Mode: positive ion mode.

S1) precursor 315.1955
187.1125 (100, C13H15O+), 227.2783 (5), 255.1033 (6), 259.1722 (5), 269.1552 (26), 273.2193 (6), 287.3237 (6), 297.1995 (36)
-> C20H27O3+; most likely C20H26O3 as [M+H]+. No structure assigned. It comes off at 10.6 min.
Structure candidates for C20H26O3 [M+H]+, most likely first: CCC1(CC=C2CCCc3cc(OC)ccc32)C(=O)CCC1O: 0.07; CC(C)c1ccc2c(c1)C(=O)CC1C(C)(C(=O)O)CCCC21C: 0.05; other: 0.88

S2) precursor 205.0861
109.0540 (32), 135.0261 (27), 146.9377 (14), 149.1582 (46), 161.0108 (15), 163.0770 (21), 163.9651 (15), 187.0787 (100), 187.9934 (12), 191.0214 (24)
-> Ion formula probably C12H13O3+. A better scan would help confirm this. Much of the strong signal is not assigned to this ion. It comes off at 10.7 min.

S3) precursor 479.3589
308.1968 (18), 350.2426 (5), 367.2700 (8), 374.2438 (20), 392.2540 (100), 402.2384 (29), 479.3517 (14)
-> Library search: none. Formula candidates: C26H47N4O4+ (58% of fragment height). It comes off at 10.9 min.

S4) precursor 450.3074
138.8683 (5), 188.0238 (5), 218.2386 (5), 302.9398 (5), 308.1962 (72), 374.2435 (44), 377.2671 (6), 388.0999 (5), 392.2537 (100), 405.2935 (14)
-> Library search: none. No confident formula. It comes off at 11.0 min.

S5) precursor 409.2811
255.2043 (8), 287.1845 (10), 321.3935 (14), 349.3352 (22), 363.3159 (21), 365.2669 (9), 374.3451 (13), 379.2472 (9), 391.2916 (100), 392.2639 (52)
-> Ion formula probably C21H37N4O4+. This ion alone may not settle the call. Much of the strong signal is not assigned to this ion. It comes off at 11.1 min.

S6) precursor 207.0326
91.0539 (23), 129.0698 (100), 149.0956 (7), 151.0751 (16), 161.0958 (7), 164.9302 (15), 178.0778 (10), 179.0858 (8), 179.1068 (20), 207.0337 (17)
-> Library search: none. No confident formula. Low-mass fragments fit 91.0539 C7H7+. It comes off at 11.5 min.

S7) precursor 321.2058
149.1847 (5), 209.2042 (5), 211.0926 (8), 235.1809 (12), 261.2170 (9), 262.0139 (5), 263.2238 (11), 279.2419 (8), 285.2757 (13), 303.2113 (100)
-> Composition C19H29O4+; not identified further. A better scan would help confirm this. Much of the strong signal is not assigned to this ion. It comes off at 11.7 min.

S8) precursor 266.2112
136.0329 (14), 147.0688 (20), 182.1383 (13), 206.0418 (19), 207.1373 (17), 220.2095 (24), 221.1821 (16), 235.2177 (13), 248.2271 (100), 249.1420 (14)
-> Ion formula probably C16H28NO2+. Much of the strong signal is not assigned to this ion. It comes off at 12.0 min.

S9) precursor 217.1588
95.0852 (5, C7H11+), 135.0801 (3, C9H11O+ (loss of C6H10)), 155.0703 (10), 161.0963 (8, C11H13O+ (loss of C4H8)), 173.0810 (7), 175.1119 (7, C12H15O+ (loss of C3H6)), 189.0912 (3), 189.1277 (4, C13H17O+ (loss of C2H4)), 189.1637 (5, C14H21+ (loss of CO)), 217.1587 (100, C15H21O+ (precursor))
-> Composition C15H21O+; not identified further. It comes off at 12.0 min.

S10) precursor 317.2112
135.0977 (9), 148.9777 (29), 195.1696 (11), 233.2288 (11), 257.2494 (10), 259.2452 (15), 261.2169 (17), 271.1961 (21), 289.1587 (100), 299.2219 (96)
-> Composition C20H29O3+; not identified further. A better scan would help confirm this. Much of the strong signal is not assigned to this ion. It comes off at 12.2 min.

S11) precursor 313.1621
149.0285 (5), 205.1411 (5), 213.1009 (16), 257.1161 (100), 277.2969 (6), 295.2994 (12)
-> Ion formula probably C14H26NaO6+. A better scan would help confirm this. It comes off at 12.3 min.

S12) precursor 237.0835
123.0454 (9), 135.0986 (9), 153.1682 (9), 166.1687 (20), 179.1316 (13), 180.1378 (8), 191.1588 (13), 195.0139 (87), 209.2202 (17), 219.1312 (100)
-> Reads as calcium adduct ion (CaC8H21O3S+). A better scan would help confirm this. It comes off at 12.3 min.

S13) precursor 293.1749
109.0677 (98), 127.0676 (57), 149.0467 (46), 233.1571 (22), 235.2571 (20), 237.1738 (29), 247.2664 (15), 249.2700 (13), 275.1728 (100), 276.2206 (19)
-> Composition C17H25O4+; not identified further. A better scan would help confirm this. Much of the strong signal is not assigned to this ion. It comes off at 12.5 min.

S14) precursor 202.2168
128.9535 (4), 142.1590 (20, C9H20N+ (loss of C3H8O)), 184.2061 (1, C12H26N+ (loss of H2O)), 202.2167 (100, C12H28NO+ (precursor))
-> C12H28NO+; most likely C12H27NO as [M+H]+. No structure assigned. It comes off at 12.5 min.

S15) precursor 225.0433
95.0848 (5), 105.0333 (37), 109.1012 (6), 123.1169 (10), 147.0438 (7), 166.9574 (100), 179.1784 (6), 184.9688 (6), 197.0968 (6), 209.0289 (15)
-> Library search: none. No confident formula. It comes off at 12.5 min.

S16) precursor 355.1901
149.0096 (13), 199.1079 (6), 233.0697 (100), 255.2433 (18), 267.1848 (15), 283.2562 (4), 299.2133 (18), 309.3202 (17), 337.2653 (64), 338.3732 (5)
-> Composition C22H27O4+; not identified further. A better scan would help confirm this. Much of the strong signal is not assigned to this ion. It comes off at 12.8 min.

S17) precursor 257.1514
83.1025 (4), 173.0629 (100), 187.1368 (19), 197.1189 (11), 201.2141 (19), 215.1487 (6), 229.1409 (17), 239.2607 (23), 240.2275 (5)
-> Composition C15H22NaO2+; not identified further. This ion alone may not settle the call. Much of the strong signal is not assigned to this ion. It comes off at 13.2 min.

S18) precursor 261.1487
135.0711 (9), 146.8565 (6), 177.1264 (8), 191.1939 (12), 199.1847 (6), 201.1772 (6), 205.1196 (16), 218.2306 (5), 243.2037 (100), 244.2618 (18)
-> Ion formula probably C16H21O3+. A better scan would help confirm this. Much of the strong signal is not assigned to this ion. It comes off at 13.3 min.

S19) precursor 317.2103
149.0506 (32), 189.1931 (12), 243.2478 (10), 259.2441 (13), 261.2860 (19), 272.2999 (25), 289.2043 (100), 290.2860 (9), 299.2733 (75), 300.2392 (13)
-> Ion formula probably C20H29O3+. A better scan would help confirm this. Much of the strong signal is not assigned to this ion. It comes off at 13.5 min.

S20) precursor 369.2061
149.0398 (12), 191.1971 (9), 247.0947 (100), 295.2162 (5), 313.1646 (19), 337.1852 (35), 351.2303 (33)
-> Composition C23H29O4+; not identified further. A better scan would help confirm this. It comes off at 13.6 min.

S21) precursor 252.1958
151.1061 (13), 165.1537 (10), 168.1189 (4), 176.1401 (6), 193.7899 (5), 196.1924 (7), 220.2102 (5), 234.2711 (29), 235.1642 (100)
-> Ion formula probably C15H26NO2+. Much of the strong signal is not assigned to this ion. It comes off at 13.9 min.

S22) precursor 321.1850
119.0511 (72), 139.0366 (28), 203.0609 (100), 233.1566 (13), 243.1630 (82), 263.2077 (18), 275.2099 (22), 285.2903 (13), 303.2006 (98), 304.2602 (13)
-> Composition C22H25O2+; not identified further. A better scan would help confirm this. Much of the strong signal is not assigned to this ion. It comes off at 14.0 min.

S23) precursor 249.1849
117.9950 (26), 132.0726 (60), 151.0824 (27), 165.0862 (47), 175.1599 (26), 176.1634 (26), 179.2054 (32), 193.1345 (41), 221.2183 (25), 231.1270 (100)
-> Composition C16H25O2+; not identified further. A better scan would help confirm this. Much of the strong signal is not assigned to this ion. It comes off at 14.1 min.

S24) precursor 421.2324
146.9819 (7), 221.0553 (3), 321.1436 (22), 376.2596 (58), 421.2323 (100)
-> Composition C18H39NaO7P+; not identified further. It comes off at 14.4 min.

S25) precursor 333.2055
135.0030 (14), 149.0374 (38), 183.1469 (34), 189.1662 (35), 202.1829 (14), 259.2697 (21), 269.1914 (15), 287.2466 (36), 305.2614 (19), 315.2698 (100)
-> Ion formula probably C20H29O4+. Much of the strong signal is not assigned to this ion. It comes off at 14.4 min.

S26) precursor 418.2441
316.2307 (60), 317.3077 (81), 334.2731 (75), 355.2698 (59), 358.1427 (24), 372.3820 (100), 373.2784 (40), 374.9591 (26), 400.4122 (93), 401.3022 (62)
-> Ion formula probably C21H32N5O4+. A better scan would help confirm this. Much of the strong signal is not assigned to this ion. It comes off at 14.7 min.

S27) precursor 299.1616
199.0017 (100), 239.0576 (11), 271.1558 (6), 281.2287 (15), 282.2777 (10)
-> Composition C12H28O6P+; not identified further. A better scan would help confirm this. Much of the strong signal is not assigned to this ion. It comes off at 14.8 min.

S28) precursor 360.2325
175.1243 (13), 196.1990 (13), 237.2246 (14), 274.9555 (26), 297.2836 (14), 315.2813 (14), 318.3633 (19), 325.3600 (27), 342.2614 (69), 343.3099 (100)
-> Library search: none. No confident formula. It comes off at 15.3 min.

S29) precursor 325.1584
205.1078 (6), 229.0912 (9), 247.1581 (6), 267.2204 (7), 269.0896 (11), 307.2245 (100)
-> Ion formula probably C24H21O+. A better scan would help confirm this. Much of the strong signal is not assigned to this ion. It comes off at 15.3 min.

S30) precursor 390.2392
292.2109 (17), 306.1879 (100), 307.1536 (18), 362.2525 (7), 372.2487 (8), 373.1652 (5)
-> Composition C21H32N3O4+; not identified further. A better scan would help confirm this. It comes off at 15.3 min.

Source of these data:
Source: Homo sapiens
Mass spectrometer: LTQ Orbitrap Velos
Preparation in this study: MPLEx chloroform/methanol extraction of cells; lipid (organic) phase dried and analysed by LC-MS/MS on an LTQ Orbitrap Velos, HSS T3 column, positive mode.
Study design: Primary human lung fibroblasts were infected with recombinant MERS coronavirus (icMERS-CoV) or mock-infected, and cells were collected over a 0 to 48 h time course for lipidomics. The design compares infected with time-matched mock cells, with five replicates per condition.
Time: 0 h
Material: primary lung fibroblasts
Method: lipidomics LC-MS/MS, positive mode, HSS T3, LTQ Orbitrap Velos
Treatment: icMERS-CoV infection
Title: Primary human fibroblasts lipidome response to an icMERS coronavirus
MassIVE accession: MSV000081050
